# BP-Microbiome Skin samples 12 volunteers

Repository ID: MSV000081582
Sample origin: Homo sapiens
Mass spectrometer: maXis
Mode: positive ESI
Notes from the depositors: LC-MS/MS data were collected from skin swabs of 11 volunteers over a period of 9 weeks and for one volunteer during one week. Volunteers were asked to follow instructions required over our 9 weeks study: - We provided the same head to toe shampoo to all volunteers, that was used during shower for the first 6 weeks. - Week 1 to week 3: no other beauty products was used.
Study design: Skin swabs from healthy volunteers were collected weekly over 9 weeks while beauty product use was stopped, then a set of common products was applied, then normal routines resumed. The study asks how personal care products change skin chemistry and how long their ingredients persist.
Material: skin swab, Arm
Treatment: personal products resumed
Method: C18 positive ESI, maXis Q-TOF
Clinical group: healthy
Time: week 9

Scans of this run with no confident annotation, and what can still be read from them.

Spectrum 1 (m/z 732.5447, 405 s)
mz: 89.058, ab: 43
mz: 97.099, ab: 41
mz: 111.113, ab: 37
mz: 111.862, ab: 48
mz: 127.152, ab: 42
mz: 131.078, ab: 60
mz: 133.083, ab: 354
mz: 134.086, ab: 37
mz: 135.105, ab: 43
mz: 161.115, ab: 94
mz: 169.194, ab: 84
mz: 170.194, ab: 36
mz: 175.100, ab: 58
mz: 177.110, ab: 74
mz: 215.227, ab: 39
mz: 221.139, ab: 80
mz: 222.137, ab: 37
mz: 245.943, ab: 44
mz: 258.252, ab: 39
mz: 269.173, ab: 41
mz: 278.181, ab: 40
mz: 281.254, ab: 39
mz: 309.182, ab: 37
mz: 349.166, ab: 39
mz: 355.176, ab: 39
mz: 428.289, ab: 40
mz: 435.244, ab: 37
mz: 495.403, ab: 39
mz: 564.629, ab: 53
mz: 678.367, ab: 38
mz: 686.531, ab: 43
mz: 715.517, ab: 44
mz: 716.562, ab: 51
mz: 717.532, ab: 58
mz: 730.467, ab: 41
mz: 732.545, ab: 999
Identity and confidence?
Losses from the precursor: NH3 to 715.517. Ion C36H78NO13+, likely [M+NH4]+ of C36H74O13; structure open.

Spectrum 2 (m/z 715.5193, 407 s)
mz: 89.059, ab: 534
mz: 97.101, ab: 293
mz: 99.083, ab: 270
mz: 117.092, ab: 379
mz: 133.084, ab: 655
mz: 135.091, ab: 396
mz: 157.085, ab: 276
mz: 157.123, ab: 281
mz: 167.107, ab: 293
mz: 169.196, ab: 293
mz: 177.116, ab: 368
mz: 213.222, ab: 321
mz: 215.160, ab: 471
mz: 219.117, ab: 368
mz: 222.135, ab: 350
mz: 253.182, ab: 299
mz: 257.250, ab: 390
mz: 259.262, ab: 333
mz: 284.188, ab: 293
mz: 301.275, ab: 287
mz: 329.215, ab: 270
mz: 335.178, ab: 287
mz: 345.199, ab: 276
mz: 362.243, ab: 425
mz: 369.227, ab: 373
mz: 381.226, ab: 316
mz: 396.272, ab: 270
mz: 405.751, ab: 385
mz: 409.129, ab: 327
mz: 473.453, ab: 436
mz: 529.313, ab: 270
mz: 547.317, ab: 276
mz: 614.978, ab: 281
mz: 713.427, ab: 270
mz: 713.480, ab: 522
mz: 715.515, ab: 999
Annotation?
Ion formula probably C36H75O13+. A better scan would help confirm this.

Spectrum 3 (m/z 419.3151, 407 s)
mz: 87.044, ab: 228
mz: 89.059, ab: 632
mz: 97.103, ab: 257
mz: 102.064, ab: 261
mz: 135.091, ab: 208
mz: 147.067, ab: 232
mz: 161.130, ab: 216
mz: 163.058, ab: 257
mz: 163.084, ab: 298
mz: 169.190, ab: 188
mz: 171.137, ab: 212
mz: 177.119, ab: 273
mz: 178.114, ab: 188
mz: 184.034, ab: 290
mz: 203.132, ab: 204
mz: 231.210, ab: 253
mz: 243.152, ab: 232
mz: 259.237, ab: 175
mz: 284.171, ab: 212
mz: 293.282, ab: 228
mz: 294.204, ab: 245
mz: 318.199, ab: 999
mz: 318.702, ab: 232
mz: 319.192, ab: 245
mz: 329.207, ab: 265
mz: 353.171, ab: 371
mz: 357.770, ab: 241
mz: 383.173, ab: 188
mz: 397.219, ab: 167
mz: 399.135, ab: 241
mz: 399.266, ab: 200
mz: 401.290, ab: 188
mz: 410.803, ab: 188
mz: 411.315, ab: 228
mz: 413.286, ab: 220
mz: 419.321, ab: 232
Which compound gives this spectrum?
Ion formula probably C26H43O4+. Some main peaks are unassigned, so the spectrum may be mixed.
